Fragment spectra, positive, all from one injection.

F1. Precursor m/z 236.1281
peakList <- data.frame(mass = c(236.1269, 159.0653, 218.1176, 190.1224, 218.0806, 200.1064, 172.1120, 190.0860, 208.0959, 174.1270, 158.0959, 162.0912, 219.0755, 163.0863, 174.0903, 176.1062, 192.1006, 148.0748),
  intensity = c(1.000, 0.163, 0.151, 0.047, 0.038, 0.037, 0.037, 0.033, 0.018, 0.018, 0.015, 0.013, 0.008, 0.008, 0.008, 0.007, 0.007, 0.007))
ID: The ion is C13H18NO3+. RT = 31 s.
Fragment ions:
  148.0748 C9H10NO+ loss of C4H8O2
  158.0959 C11H12N+ loss of C2H6O3
  162.0912 C10H12NO+ loss of C3H6O2
  172.1120 C12H14N+ loss of CH2O2 + H2O
  174.0903 C11H12NO+ loss of C2H6O2
  174.1270 C12H16N+ loss of CH2O3
  176.1062 C11H14NO+ loss of C2H4O2
  190.0860 C11H12NO2+ loss of C2H6O
  190.1224 C12H16NO+ loss of CH2O2
  200.1064 C13H14NO+ loss of 2 H2O
  208.0959 C11H14NO3+ loss of C2H4
  218.1176 C13H16NO2+ loss of H2O
  236.1269 C13H18NO3+ (precursor)

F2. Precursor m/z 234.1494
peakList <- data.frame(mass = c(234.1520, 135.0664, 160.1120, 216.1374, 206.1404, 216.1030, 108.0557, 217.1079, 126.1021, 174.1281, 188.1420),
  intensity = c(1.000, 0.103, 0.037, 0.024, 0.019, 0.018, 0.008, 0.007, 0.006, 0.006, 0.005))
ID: By mass alone: 174.1281 C12H16N+, 160.1120 C11H14N+, 126.1021 C6H12N3+. RT = 99 s

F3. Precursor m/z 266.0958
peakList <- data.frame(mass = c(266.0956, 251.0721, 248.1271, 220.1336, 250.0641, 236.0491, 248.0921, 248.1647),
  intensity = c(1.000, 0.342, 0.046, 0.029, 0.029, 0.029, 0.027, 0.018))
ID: Best ion formula, uncertain: C12H16N3O2S+. RT = 113 s.
Fragment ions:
  236.0491 C10H10N3O2S+ loss of C2H6
  250.0641 C11H12N3O2S+ loss of CH4
  251.0721 C11H13N3O2S+•
  266.0956 C12H16N3O2S+ (precursor)

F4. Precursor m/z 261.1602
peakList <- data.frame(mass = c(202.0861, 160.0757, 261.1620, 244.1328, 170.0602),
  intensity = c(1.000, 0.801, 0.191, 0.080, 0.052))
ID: [M]+ of C15H21N2O2; best candidate, uncertain: COC(=O)C(Cc1c[nH]c2ccccc12)[N+](C)(C)C. RT = 134 s.
Ranked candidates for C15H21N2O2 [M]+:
  COC(=O)C(Cc1c[nH]c2ccccc12)[N+](C)(C)C 62%
  not listed 38%
Fragment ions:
  160.0757 C10H10NO+ loss of C5H11NO
  202.0861 C12H12NO2+ loss of C3H9N
  244.1328 C15H18NO2+ loss of NH3
  261.1620 C15H21N2O2+ (precursor)

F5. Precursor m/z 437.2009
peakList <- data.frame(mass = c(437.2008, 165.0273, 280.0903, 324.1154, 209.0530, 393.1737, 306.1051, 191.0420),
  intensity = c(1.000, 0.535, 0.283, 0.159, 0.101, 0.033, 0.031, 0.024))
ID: Best ion formula, uncertain: C18H30N4NaO7+. This ion alone may not settle the call. RT = 143 s.
Fragment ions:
  165.0273 C5H6N2NaO3+
  280.0903 C10H15N3NaO5+ loss of C8H15NO2
  306.1051 C12H17N3NaO5+ loss of C6H13NO2
  324.1154 C12H19N3NaO6+ loss of C6H11NO
  393.1737 C16H26N4NaO6+ loss of C2H4O
  437.2008 C18H30N4NaO7+ (precursor)

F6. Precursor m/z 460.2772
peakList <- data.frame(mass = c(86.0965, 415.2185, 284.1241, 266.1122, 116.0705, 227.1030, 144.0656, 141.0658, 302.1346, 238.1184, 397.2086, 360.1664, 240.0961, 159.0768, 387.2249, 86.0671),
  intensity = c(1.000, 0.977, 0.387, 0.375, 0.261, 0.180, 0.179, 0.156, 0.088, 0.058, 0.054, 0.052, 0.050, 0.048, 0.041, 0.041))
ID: Formula candidates: C20H38N5O7+ (91% of fragment height). Mass differences fit C2H7N to 415.2185. By mass alone: 144.0656 C6H10NO3+, 141.0658 C6H9N2O2+, 116.0705 C5H10NO2+, 86.0965 C5H12N+. RT = 144 s

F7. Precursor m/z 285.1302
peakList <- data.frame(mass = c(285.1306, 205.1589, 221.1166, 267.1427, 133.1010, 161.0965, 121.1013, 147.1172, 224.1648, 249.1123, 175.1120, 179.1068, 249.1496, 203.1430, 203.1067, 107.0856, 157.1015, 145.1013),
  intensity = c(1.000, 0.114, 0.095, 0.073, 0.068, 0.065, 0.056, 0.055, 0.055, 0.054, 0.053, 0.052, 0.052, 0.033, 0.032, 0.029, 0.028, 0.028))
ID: By mass alone: 157.1015 C12H13+, 147.1172 C11H15+, 145.1013 C11H13+, 133.1010 C10H13+, 121.1013 C9H13+, 107.0856 C8H11+. RT = 157 s

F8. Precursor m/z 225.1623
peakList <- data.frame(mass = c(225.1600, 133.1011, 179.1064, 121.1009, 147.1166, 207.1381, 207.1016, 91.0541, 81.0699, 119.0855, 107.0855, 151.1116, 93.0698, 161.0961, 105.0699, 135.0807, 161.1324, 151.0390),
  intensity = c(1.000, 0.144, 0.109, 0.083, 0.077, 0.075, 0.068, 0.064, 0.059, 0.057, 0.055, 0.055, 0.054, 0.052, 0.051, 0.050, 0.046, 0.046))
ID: By mass alone: 161.1324 C12H17+, 147.1166 C11H15+, 133.1011 C10H13+, 121.1009 C9H13+, 119.0855 C9H11+, 107.0855 C8H11+, 105.0699 C8H9+, 93.0698 C7H9+, 91.0541 C7H7+, 81.0699 C6H9+. RT = 158 s

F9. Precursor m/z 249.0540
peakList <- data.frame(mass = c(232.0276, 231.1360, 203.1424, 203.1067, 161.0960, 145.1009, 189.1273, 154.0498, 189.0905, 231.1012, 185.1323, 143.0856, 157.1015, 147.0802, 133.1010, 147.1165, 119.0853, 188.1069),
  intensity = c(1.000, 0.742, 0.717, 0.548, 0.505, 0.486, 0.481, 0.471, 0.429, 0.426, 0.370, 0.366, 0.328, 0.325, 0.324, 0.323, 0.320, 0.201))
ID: Best ion formula, uncertain: C8H13N2O5S+. RT = 159 s

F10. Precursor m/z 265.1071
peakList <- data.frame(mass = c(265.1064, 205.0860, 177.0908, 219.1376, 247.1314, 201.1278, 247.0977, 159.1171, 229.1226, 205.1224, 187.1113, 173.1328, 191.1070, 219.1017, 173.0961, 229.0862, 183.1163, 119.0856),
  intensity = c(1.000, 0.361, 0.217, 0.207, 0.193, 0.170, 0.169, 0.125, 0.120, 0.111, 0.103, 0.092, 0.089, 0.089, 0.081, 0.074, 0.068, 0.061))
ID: Best ion formula, uncertain: C14H17O5+. This spectrum alone may not be enough to confirm it. RT = 162 s.
Ranked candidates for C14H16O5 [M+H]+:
  COc1cc(C(C)C2OC(=O)C=C2C)oc(=O)c1C 16%
  not listed 84%
Fragment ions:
  119.0856 C9H11+ loss of C5H6O5
  159.1171 C12H15+ loss of C2H2O5
  173.0961 C12H13O+ loss of C2H4O4
  177.0908 C11H13O2+ loss of C3H4O3
  187.1113 C13H15O+ loss of CH2O4
  191.1070 C12H15O2+ loss of C2H2O3
  205.0860 C12H13O3+ loss of C2H4O2
  219.1017 C13H15O3+ loss of CH2O2
  229.0862 C14H13O3+ loss of 2 H2O
  247.0977 C14H15O4+ loss of H2O
  265.1064 C14H17O5+ (precursor)

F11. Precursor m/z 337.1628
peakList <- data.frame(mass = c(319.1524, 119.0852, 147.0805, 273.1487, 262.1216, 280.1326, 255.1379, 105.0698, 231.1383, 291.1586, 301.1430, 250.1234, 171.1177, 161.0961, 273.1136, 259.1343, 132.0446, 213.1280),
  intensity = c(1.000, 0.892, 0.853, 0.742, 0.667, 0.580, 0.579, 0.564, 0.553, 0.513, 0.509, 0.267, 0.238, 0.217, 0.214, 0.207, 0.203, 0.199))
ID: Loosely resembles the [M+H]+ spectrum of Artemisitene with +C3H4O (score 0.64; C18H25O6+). Formula candidates: C18H25O6+ (87% of fragment height). The first would be C18H24O6 as [M+H]+. If C18H25O6+: peaks explained: 319.1524 C18H23O5+, 301.1430 C18H21O4+, 291.1586 C17H23O4+, 273.1487 C17H21O3+, 273.1136 C16H17O4+, 259.1343 C16H19O3+, 255.1379 C17H19O2+, 231.1383 C15H19O2+, 213.1280 C15H17O+, 171.1177 C13H15+, 161.0961 C11H13O+, 147.0805 C10H11O+, 119.0852 C9H11+, 105.0698 C8H9+. Mass differences fit H2O to 319.1524, 2 H2O to 301.1430, CH2O2 to 291.1586. RT = 165 s

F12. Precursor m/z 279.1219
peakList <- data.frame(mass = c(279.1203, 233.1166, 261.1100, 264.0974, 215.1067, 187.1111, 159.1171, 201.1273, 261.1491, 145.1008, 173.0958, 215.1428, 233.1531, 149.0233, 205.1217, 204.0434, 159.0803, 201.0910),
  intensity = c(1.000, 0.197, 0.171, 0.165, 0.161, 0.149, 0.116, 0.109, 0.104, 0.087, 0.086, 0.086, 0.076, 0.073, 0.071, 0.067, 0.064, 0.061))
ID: Mass differences fit CH2O2 to 233.1166, CH2O2 + H2O to 215.1067, C2H2O3 to 205.1217. By mass alone: 159.1171 C12H15+, 145.1008 C11H13+. RT = 166 s

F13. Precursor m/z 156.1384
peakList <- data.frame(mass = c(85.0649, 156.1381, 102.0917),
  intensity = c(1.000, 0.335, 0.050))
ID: The ion is C9H18NO+. A better scan would help confirm this. RT = 171 s.
Fragment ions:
  85.0649 C5H9O+ loss of C4H9N
  102.0917 C5H12NO+ loss of C4H6
  156.1381 C9H18NO+ (precursor)

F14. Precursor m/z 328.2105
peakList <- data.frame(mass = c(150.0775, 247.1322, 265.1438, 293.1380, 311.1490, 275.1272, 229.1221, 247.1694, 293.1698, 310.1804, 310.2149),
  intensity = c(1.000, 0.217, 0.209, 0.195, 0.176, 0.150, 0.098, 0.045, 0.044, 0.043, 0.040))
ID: Best ion formula, uncertain: C17H30NO5+. This spectrum alone may not be enough to confirm it. RT = 174 s

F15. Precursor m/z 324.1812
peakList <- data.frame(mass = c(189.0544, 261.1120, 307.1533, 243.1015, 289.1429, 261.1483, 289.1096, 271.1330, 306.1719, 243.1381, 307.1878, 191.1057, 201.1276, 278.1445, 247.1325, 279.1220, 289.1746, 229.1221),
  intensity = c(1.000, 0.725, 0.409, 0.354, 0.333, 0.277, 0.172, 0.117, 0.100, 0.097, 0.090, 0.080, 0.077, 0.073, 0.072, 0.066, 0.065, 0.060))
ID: Best ion formula, uncertain: C17H26NO5+. RT = 176 s.
Ranked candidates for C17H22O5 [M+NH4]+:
  CCOC(C)(C)C(O)Cc1c(OC)ccc2ccc(=O)oc12 13%
  8-(2-ethoxy-3-hydroxy-3-methylbutyl)-7-methoxychromen-2-one, CCOC(Cc1c(OC)ccc2ccc(=O)oc12)C(C)(C)O 4%
  not listed 83%
Fragment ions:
  191.1057 C12H15O2+ loss of C5H11NO3
  201.1276 C14H17O+ loss of C3H9NO4
  229.1221 C15H17O2+ loss of C2H9NO3
  243.1015 C15H15O3+ loss of C2H11NO2
  243.1381 C16H19O2+ loss of CH7NO3
  247.1325 C15H19O3+ loss of C2H7NO2
  261.1120 C15H17O4+ loss of C2H9NO
  261.1483 C16H21O3+ loss of CH5NO2
  271.1330 C17H19O3+ loss of 2 H2O + NH3
  279.1220 C15H19O5+ loss of C2H7N
  289.1429 C17H21O4+ loss of H2O + NH3
  306.1719 C17H24NO4+ loss of H2O
  307.1533 C17H23O5+ loss of NH3

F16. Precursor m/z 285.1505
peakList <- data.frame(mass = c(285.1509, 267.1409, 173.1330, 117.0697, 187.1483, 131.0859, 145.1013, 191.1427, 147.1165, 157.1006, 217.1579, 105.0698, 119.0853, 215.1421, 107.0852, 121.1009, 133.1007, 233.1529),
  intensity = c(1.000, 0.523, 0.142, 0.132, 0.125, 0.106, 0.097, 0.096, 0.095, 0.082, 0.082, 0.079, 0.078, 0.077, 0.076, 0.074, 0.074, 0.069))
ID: Best ion formula, uncertain: C15H25O3S+. RT = 179 s.
Fragment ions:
  105.0698 C8H9+ loss of C7H16O3S
  107.0852 C8H11+ loss of C7H14O3S
  117.0697 C9H9+ loss of C6H16O3S
  119.0853 C9H11+ loss of C6H14O3S
  121.1009 C9H13+ loss of C6H12O3S
  131.0859 C10H11+ loss of C5H14O3S
  133.1007 C10H13+ loss of C5H12O3S
  145.1013 C11H13+ loss of C4H12O3S
  147.1165 C11H15+ loss of C4H10O3S
  157.1006 C12H13+ loss of C3H12O3S
  173.1330 C13H17+ loss of C2H8O3S
  187.1483 C14H19+ loss of CH6O3S
  191.1427 C13H19O+ loss of C2H6O2S
  215.1421 C15H19O+ loss of H6O2S
  217.1579 C15H21O+ loss of H4O2S
  233.1529 C15H21O2+ loss of H4OS
  267.1409 C15H23O2S+ loss of H2O
  285.1509 C15H25O3S+ (precursor)

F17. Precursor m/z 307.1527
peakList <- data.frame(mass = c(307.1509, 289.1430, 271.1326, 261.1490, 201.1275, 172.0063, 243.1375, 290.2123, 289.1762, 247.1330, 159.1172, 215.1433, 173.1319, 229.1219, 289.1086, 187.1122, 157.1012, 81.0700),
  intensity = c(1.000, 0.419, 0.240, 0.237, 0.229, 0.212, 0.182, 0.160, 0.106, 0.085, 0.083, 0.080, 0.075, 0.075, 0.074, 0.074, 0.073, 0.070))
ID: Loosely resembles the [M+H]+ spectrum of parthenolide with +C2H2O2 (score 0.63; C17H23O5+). Formula candidates: C17H23O5+ (79% of fragment height). The first would be C17H22O5 as [M+H]+. If C17H23O5+: peaks explained: 289.1430 C17H21O4+, 271.1326 C17H19O3+, 261.1490 C16H21O3+, 247.1330 C15H19O3+, 243.1375 C16H19O2+, 229.1219 C15H17O2+, 215.1433 C15H19O+, 201.1275 C14H17O+, 187.1122 C13H15O+, 173.1319 C13H17+, 159.1172 C12H15+, 157.1012 C12H13+, 81.0700 C6H9+. Mass differences fit H2O to 289.1430, 2 H2O to 271.1326, CH2O2 + H2O to 243.1375. RT = 182 s

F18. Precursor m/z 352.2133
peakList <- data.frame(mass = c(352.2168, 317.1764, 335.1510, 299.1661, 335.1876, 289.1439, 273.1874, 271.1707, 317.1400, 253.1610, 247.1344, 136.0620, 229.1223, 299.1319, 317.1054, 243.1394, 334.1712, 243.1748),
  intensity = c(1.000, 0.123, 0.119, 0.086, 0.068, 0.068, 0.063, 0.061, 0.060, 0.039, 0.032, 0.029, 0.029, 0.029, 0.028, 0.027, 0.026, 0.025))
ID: Mass differences fit NH3 to 335.1876, H2O + NH3 to 317.1764. RT = 186 s

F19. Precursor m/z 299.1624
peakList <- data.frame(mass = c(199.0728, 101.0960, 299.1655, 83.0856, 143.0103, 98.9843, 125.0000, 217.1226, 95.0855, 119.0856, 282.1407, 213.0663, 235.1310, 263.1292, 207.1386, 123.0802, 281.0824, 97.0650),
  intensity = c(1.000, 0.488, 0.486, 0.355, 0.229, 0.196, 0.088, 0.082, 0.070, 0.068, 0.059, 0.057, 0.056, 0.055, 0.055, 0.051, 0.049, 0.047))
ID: [M+H]+ of C12H27O6P, probably Bis(2-butoxyethyl) hydrogen phosphate, CCCCOCCOP(=O)(O)OCCOCCCC. RT = 187 s.
Ranked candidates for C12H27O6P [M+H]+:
  Bis(2-butoxyethyl) hydrogen phosphate, CCCCOCCOP(=O)(O)OCCOCCCC 76%
  not listed 24%
Fragment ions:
  83.0856 C6H11+
  95.0855 C7H11+
  97.0650 C6H9O+
  98.9843 H4O4P+
  101.0960 C6H13O+ (*CCOCCCC)
  119.0856 C9H11+ loss of C3H17O6P
  123.0802 C8H11O+ loss of C4H17O5P
  125.0000 C2H6O4P+ loss of C10H22O2
  143.0103 C2H8O5P+ loss of C10H20O
  199.0728 C6H16O5P+ (*OP(=O)(O)OCCOCCCC)

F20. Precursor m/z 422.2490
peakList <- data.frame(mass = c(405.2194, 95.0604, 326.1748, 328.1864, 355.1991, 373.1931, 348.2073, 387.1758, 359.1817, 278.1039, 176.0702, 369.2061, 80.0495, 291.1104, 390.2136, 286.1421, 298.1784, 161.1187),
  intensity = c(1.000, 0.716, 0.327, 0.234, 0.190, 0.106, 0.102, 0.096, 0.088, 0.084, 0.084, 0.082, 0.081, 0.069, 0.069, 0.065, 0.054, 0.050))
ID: Formula candidates: C22H36N3O3S+ (57% of fragment height). By mass alone: 95.0604 C5H7N2+, 80.0495 C5H6N+. RT = 195 s

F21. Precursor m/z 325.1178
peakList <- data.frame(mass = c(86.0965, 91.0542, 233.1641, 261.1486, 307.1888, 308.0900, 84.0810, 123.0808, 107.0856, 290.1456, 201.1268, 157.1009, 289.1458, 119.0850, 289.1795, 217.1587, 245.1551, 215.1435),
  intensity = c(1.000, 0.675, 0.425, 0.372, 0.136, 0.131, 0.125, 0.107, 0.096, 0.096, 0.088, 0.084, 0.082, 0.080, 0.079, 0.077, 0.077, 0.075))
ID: Mass differences fit NH3 to 308.0900. By mass alone: 157.1009 C12H13+, 123.0808 C8H11O+, 119.0850 C9H11+, 107.0856 C8H11+, 91.0542 C7H7+, 86.0965 C5H12N+, 84.0810 C5H10N+. RT = 208 s

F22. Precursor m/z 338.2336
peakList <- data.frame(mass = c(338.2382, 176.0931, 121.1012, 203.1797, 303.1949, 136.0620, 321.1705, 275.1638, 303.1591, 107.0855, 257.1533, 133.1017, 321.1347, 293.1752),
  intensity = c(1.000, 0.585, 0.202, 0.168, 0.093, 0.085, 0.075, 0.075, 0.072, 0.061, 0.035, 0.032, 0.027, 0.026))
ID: By mass alone: 133.1017 C10H13+, 121.1012 C9H13+, 107.0855 C8H11+. RT = 219 s

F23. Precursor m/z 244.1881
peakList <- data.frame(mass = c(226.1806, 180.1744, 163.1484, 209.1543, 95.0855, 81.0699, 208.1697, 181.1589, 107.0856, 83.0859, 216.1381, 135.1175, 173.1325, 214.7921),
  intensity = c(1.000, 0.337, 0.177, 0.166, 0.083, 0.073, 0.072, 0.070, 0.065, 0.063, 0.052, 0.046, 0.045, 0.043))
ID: Not annotated. RT = 224 s

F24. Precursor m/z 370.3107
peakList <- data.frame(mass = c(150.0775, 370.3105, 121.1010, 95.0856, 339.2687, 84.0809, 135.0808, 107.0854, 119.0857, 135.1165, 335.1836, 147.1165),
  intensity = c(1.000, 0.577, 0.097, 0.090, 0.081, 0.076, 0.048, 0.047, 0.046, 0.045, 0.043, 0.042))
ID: By mass alone: 121.1010 C9H13+, 95.0856 C7H11+, 84.0809 C5H10N+. RT = 241 s

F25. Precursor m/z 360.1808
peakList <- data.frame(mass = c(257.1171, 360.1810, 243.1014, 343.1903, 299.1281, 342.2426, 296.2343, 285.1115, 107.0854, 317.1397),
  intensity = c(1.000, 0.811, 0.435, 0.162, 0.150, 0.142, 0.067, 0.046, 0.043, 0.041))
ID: Best ion formula, uncertain: C20H26NO5+. RT = 242 s.
Fragment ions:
  107.0854 C8H11+
  243.1014 C15H15O3+ loss of C5H11NO2
  257.1171 C16H17O3+ loss of C4H9NO2
  285.1115 C17H17O4+ loss of C3H9NO
  299.1281 C18H19O4+ loss of C2H7NO
  317.1397 C18H21O5+ loss of C2H5N
  360.1810 C20H26NO5+ (precursor)

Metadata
Listed for the study as a whole: Pseudomonas, Bacillus, Melon
Mass spectrometer: Q Exactive
Study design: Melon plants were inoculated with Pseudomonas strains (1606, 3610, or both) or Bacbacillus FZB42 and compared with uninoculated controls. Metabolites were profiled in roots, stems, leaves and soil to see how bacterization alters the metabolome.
Treatment: uninoculated control
Material: soil
Project: bacterized plants
Keywords: Bacterized plants
MassIVE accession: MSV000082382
